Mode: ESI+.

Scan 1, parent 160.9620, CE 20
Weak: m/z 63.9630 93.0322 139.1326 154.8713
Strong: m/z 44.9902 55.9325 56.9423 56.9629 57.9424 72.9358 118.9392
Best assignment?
Likely inorganic or metal-containing ion. Retention time: 1279 s.

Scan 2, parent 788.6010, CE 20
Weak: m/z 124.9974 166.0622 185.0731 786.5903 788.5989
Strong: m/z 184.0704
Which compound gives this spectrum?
Ion formula probably C44H85NO8P+. Likely class: Glycerophospholipids. The selected precursor is its M+2 isotope peak. Retention time: 1267 s.

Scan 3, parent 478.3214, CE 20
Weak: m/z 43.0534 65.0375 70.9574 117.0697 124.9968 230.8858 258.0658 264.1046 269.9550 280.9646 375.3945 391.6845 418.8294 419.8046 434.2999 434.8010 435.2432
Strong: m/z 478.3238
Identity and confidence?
Fragments with one fitting formula: 43.0534 C3H7+. Retention time: 1268 s.

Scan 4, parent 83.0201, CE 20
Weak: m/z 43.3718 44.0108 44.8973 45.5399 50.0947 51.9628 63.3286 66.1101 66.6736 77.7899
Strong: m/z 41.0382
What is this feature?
Ion formula probably CH4N2NaO+. Another ion of the same compound would help confirm this. Some main peaks are unassigned, so the spectrum may be mixed. Retention time: 1314 s.

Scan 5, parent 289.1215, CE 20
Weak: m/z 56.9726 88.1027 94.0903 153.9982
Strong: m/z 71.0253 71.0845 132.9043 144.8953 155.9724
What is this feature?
Fragments with one fitting formula: 71.0845 C5H11+, 71.0253 C2H3N2O+. Retention time: 1314 s.

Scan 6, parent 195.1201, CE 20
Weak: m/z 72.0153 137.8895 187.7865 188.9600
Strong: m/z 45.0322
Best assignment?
Fragments with one fitting formula: 45.0322 C2H5O+. Ranked ion formulas (unconfirmed): C8H19O5+ 0.17. Retention time: 1332 s.

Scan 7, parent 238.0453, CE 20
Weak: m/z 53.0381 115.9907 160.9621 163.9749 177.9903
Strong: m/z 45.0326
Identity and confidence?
Ranked ion formulas (unconfirmed): C7H13NO6P+ 0.57. If right, neutral C7H12NO6P, [M+H]+. If C7H13NO6P+: assigned ions: 177.9903 C4H5NO5P+, 163.9749 C3H3NO5P+, 160.9621 C4H2O5P+, 53.0381 C4H5+, 45.0326 C2H5O+. Retention time: 1314 s.

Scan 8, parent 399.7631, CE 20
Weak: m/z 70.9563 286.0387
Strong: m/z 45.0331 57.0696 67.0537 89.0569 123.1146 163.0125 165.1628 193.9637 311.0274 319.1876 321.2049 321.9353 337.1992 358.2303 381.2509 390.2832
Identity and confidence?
Fragments with one fitting formula: 57.0696 C4H9+, 45.0331 C2H5O+. The spectrum may be mixed. Retention time: 1271 s.

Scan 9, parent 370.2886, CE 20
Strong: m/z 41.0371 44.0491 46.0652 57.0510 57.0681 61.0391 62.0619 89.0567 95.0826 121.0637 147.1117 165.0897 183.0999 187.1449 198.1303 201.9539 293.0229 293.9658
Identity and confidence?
Fragments with one fitting formula: 57.0681 C4H9+, 46.0652 C2H8N+, 44.0491 C2H6N+, 41.0371 C3H5+. Retention time: 1285 s.

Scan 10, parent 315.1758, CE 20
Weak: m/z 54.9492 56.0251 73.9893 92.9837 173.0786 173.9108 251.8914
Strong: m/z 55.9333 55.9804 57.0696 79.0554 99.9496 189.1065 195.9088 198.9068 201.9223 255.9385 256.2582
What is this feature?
Fragments with one fitting formula: 79.0554 C6H7+, 57.0696 C4H9+. Retention time: 1297 s.

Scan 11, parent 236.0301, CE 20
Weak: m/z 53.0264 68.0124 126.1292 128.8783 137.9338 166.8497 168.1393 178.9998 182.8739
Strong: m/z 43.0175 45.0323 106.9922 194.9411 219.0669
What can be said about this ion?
Fragments with one fitting formula: 68.0124 C3H2NO+, 45.0323 C2H5O+, 43.0175 C2H3O+. Retention time: 1318 s.

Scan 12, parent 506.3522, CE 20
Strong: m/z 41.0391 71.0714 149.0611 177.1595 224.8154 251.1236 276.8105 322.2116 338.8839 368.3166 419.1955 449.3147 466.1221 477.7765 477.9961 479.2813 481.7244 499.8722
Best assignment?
Fragments with one fitting formula: 41.0391 C3H5+. Retention time: 1268 s.

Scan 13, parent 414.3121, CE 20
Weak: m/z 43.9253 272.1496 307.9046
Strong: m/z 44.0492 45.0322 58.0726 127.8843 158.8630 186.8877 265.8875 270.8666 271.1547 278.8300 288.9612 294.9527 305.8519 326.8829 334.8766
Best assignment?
Fragments with one fitting formula: 45.0322 C2H5O+, 44.0492 C2H6N+. Retention time: 1316 s.

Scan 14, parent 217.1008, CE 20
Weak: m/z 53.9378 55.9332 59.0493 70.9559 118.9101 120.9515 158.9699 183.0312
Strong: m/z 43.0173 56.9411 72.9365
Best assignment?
Likely inorganic or metal-containing ion. This scan alone may not settle the call. Retention time: 1326 s.

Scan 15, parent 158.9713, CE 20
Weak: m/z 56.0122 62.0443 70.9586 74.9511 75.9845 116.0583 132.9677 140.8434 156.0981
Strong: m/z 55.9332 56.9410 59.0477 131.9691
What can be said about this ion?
Likely inorganic or metal-containing ion. This scan alone may not settle the call. Retention time: 1280 s.

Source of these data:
Organism or sample type: Homo sapiens
Instrument: Bruker TIMS tof MS
Material: urine
Extract: untreated raw urine
Sample: chromatography: Reversed phase; Bruker Intensity Solo 1.8 C18-2 (2.1 × 100 mm 1.8 μm 90 Å); sample source: Urine
Project: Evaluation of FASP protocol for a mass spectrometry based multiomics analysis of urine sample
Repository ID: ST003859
